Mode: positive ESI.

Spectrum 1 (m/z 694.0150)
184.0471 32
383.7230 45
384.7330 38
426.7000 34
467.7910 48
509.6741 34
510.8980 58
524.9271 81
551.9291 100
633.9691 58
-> Likely inorganic or metal-containing ion. Confidence 0.65. Eluted at 22.9 min.

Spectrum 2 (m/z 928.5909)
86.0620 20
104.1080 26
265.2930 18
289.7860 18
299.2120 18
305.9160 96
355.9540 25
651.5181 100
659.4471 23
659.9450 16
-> A weak lead: PI 40:6, C49H83O13P, [M+NH4]+. Eluted at 22.9 min.

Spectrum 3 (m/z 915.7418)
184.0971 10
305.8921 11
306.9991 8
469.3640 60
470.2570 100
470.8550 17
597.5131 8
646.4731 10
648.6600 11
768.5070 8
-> Tentative composition C58H100NaO6+. Eluted at 22.9 min.

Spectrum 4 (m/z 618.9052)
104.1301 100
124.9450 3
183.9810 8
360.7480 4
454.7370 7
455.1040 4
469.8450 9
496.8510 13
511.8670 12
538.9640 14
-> Likely inorganic or metal-containing ion. Confidence 0.65. Eluted at 22.9 min.

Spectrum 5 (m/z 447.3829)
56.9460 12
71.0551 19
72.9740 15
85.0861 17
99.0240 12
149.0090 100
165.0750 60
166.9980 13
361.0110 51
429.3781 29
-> Tentative composition C29H51O3+. Much of the strong signal is not assigned to this ion. Eluted at 22.9 min.

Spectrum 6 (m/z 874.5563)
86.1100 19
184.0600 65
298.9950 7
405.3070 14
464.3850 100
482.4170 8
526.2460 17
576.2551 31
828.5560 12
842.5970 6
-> Tentative composition C47H82NNaO10P+. Another ion of the same compound would help confirm this. Confidence 0.65. Eluted at 23.0 min.

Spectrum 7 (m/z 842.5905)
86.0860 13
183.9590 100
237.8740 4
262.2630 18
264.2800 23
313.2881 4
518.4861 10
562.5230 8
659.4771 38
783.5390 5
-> Tentative composition C46H85NO10P+. Much of the strong signal is not assigned to this ion. Eluted at 23.0 min.

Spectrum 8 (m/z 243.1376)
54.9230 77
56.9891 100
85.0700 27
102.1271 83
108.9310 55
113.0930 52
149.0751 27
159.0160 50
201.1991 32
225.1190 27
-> No confident formula. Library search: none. Eluted at 23.1 min.

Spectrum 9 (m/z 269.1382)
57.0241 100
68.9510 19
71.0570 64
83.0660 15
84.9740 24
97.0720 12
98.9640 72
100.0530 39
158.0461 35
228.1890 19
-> No confident formula. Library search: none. Eluted at 23.2 min.

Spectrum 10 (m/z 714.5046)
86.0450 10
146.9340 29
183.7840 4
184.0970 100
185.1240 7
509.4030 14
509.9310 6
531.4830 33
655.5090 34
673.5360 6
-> Likely the lipid PC 29:0 (C37H74NO8P, [M+Na]+). Another ion of the same compound would help confirm this. Confidence 0.80. Eluted at 23.2 min.

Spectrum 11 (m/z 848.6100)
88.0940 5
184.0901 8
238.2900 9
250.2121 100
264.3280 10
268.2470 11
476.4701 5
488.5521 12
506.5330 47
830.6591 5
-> The ion is C45H86NO13+. This scan alone may not settle the call. Much of the strong signal is not assigned to this ion. Eluted at 23.2 min.

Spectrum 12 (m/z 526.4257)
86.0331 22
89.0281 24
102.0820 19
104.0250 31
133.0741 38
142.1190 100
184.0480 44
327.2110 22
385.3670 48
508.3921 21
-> Tentative composition C34H56NO3+. Eluted at 23.3 min.

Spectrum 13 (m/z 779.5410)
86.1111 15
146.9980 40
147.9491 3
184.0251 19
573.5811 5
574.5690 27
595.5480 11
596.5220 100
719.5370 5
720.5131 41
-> Tentative composition C44H77NO8P+. The selected precursor is its M+1 isotope peak. Confidence 0.51. Eluted at 23.3 min.

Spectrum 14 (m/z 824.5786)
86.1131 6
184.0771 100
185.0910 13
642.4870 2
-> Tentative composition C46H83NO9P+. Eluted at 23.3 min.

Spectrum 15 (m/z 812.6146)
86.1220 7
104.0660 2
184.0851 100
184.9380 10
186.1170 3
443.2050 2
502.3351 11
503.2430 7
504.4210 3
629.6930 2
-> Tentative composition C44H88NNaO8P+. Likely class: Glycerophospholipids. Confidence 0.52. Eluted at 23.3 min.

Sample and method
Sample origin: Homo sapiens
Mass spectrometer: Orbitrap Eclipse
This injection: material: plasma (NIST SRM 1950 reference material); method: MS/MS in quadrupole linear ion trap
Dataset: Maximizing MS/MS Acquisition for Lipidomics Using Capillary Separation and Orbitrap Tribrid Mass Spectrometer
Keywords: lipidomics, nanoLC, tribrid instrument
